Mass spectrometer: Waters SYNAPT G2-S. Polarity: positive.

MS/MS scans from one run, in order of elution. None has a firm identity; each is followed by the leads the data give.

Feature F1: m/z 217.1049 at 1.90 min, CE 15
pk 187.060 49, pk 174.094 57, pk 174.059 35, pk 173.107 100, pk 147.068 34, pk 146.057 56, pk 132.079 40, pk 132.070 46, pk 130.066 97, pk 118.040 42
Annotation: No confident match or formula.

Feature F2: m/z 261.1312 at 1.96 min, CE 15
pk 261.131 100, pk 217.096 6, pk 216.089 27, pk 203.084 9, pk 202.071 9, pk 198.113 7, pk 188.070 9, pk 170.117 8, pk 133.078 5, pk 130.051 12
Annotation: Unknown.

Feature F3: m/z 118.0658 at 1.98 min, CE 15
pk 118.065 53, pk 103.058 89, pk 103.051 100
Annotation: Composition C8H8N+; not identified further. Possibly formed in the source. Some main peaks are unassigned, so the spectrum may be mixed.

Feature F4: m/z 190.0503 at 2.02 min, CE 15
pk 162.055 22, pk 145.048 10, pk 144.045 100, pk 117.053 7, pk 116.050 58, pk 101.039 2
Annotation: Fragment formulas: 162.055 C9H8NO2+, 144.045 C9H6NO+, 116.050 C8H6N+. Likely Kynurenic acid, O=C(O)c1cc(=O)c2ccccc2[nH]1 (C10H7NO3, [M+H]+).
Possible structures for C10H7NO3 [M+H]+ (probability): Kynurenic acid, O=C(O)c1cc(=O)c2ccccc2[nH]1, p=0.89 | something else, p=0.11

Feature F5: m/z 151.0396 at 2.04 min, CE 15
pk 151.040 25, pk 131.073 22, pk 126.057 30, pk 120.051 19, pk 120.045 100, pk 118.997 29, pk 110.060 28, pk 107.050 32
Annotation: Best ion formula, uncertain: C8H7O3+. A better scan would help confirm this. Some main peaks are unassigned, so the spectrum may be mixed.

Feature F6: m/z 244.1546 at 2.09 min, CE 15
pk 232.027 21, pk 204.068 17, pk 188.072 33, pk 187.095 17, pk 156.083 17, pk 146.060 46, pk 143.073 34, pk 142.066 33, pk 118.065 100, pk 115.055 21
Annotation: Best ion formula, uncertain: C12H22NO4+. A better scan would help confirm this.

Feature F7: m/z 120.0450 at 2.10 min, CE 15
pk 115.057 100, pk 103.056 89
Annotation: Best ion formula, uncertain: C7H6NO+. Possibly formed in the source. Some main peaks are unassigned, so the spectrum may be mixed.

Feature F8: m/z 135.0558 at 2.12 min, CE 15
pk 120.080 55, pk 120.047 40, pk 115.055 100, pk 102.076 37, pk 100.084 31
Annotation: Best ion formula, uncertain: C7H7N2O+. A better scan would help confirm this. Some main peaks are unassigned, so the spectrum may be mixed.

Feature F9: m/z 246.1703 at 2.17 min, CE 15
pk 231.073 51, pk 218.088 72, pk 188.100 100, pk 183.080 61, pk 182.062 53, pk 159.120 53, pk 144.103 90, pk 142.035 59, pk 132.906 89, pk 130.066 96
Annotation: Best ion formula, uncertain: C12H24NO4+. A better scan would help confirm this. Some main peaks are unassigned, so the spectrum may be mixed.

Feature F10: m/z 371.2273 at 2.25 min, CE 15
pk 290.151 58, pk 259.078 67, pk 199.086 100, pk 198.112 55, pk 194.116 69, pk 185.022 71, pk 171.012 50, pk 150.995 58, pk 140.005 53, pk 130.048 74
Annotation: Best ion formula, uncertain: C16H35O9+. Another ion of the same compound would help confirm this. Some main peaks are unassigned, so the spectrum may be mixed.

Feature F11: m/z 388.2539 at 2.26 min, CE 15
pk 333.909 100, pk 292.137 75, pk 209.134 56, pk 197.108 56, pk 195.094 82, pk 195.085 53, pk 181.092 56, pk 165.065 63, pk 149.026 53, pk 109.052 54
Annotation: Best ion formula, uncertain: C16H38NO9+. A better scan would help confirm this.

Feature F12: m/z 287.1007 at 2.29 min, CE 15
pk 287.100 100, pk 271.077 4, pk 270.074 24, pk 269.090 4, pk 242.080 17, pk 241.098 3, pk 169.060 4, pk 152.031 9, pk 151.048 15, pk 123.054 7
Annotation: Fragments: 270.074 C13H13NNaO4+, 242.080 C12H13NNaO3+. Likely Phenylacetylglutamine, NC(=O)CCC(NC(=O)Cc1ccccc1)C(=O)O (C13H16N2O4, [M+Na]+). Class: Carboxylic acids and derivatives.
Possible structures for C13H16N2O4 [M+Na]+ (probability): Phenylacetylglutamine, NC(=O)CCC(NC(=O)Cc1ccccc1)C(=O)O, p=0.90 | something else, p=0.10

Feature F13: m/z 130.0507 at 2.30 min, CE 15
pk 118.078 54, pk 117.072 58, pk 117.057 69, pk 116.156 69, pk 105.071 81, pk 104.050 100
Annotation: Best ion formula, uncertain: C5H8NO3+. A better scan would help confirm this. Some main peaks are unassigned, so the spectrum may be mixed.

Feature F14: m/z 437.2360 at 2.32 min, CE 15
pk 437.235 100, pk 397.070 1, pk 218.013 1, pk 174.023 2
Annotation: Composition C18H38NaO10+; not identified further. Another ion of the same compound would help confirm this.

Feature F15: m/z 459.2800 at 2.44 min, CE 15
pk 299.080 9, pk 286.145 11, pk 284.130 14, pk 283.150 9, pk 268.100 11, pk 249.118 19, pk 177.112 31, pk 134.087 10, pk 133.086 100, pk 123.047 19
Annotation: [M+H]+ of C20H42O11; a weak lead is decaethylene glycol, OCCOCCOCCOCCOCCOCCOCCOCCOCCOCCO or something close to it. A better scan would help confirm this.
Possible structures for C20H42O11 [M+H]+ (probability): decaethylene glycol, OCCOCCOCCOCCOCCOCCOCCOCCOCCOCCO, p=0.42 | something else, p=0.58

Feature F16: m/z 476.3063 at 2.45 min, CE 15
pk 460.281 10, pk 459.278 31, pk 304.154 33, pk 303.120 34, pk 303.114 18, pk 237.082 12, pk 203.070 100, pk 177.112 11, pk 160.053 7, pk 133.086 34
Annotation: Likely decaethylene glycol, OCCOCCOCCOCCOCCOCCOCCOCCOCCOCCO (C20H42O11, [M+NH4]+). A better scan would help confirm this.
Possible structures for C20H42O11 [M+NH4]+ (probability): decaethylene glycol, OCCOCCOCCOCCOCCOCCOCCOCCOCCOCCO, p=0.81 | something else, p=0.19

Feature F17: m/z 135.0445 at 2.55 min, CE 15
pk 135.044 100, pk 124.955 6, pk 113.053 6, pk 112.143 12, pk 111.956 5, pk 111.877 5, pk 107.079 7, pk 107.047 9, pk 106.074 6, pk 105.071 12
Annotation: Best ion formula, uncertain: C8H7O2+. A better scan would help confirm this.

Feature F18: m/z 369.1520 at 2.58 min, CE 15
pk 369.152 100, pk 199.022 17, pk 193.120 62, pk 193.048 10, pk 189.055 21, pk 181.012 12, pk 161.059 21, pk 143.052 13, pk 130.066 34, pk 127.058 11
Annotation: Best ion formula, uncertain: C16H26NaO8+. A better scan would help confirm this.

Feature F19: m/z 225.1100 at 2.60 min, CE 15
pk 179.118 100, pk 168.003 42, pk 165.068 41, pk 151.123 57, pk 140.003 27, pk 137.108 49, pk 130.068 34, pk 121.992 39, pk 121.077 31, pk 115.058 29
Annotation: No confident match or formula.

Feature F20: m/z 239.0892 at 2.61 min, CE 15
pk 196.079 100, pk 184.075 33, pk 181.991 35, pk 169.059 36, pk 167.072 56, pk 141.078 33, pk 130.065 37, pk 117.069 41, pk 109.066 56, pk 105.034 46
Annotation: Fragments with one fitting formula: 109.066 C7H9O+.

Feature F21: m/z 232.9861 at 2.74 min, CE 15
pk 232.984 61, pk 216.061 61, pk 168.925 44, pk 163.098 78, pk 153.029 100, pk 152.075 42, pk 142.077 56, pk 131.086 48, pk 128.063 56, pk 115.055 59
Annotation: Neutral losses: SO3 to 153.029.

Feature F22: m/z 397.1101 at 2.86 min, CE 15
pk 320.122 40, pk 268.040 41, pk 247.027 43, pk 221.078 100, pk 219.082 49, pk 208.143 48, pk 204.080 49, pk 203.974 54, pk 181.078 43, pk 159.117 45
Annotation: Neutral losses: C6H8O6 to 221.078.

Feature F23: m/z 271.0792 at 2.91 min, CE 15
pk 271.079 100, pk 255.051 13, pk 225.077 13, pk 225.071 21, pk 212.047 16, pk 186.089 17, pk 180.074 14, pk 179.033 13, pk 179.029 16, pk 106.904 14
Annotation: Best ion formula, uncertain: C15H12NO4+. The selected precursor is its M+1 isotope peak.

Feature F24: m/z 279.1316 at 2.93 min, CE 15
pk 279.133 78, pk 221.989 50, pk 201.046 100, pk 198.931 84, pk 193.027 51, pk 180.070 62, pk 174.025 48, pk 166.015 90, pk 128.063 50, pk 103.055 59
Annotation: Best ion formula, uncertain: C12H20N2NaO4+. A better scan would help confirm this. Some main peaks are unassigned, so the spectrum may be mixed.

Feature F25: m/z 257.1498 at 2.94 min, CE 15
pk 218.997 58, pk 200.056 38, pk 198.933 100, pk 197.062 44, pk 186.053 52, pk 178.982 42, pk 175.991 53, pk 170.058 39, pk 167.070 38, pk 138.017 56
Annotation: Best ion formula, uncertain: C12H21N2O4+. A better scan would help confirm this. Some main peaks are unassigned, so the spectrum may be mixed.

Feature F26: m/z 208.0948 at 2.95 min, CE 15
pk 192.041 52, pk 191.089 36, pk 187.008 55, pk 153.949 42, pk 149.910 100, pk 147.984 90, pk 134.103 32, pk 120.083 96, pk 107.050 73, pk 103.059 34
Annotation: Best ion formula, uncertain: C11H14NO3+. The call may need more than this one scan. Some main peaks are unassigned, so the spectrum may be mixed.

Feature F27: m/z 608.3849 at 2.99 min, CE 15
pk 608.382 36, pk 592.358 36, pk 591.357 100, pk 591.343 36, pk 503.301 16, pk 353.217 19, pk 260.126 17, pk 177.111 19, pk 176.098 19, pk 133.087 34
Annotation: Composition C26H58NO14+; not identified further. Class: Organooxygen compounds. A better scan would help confirm this.

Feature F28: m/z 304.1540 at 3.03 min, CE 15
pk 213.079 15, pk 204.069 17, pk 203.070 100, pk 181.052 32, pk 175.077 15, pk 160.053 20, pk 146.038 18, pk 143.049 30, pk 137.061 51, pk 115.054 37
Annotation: Fragments: 203.070 C12H11O3+, 137.061 C8H9O2+. Best ion formula, uncertain: C17H22NO4+.
Possible structures for C17H21NO4 [M+H]+ (probability): CCC(C)NC(=O)Cc1c(C)c2c(O)cc(C)cc2oc1=O, p=0.17 | Cc1cc(O)c2c(C)c(CC(=O)NCC(C)C)c(=O)oc2c1, p=0.08 | CCCNC(=O)CCc1c(C)c2ccc(OC)cc2oc1=O, p=0.06 | something else, p=0.69

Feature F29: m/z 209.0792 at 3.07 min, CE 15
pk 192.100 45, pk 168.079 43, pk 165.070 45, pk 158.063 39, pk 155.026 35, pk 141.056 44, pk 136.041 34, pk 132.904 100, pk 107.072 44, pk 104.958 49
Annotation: Composition C11H13O4+; not identified further. A better scan would help confirm this. Some main peaks are unassigned, so the spectrum may be mixed.

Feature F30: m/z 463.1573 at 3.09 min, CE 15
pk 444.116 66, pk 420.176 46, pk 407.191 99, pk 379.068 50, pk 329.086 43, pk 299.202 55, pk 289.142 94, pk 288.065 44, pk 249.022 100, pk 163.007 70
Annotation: Composition C21H28NaO10+; not identified further. A better scan would help confirm this. Some main peaks are unassigned, so the spectrum may be mixed.

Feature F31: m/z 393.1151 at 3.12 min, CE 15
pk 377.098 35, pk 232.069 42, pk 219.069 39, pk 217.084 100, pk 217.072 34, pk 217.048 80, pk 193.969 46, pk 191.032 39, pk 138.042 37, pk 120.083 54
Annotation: Neutral losses: C6H8O6 to 217.084.

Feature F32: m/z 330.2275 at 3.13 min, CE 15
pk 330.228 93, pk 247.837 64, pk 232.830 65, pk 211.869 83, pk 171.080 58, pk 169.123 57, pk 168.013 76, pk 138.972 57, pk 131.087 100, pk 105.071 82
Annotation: Assigned ions: 171.080 C12H11O+, 169.123 C10H17O2+, 131.087 C10H11+, 105.071 C8H9+. Best ion formula, uncertain: C17H32NO5+. Some main peaks are unassigned, so the spectrum may be mixed.

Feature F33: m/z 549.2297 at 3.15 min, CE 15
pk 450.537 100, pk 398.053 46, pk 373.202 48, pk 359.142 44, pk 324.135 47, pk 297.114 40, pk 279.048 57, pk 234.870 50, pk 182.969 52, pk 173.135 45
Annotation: Composition C26H38NaO11+; not identified further. A better scan would help confirm this. Some main peaks are unassigned, so the spectrum may be mixed.

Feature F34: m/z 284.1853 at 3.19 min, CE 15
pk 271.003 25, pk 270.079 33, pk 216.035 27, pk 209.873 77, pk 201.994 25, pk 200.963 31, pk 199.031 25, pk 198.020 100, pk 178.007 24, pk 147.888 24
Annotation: Best ion formula, uncertain: C15H26NO4+. A better scan would help confirm this. Some main peaks are unassigned, so the spectrum may be mixed.
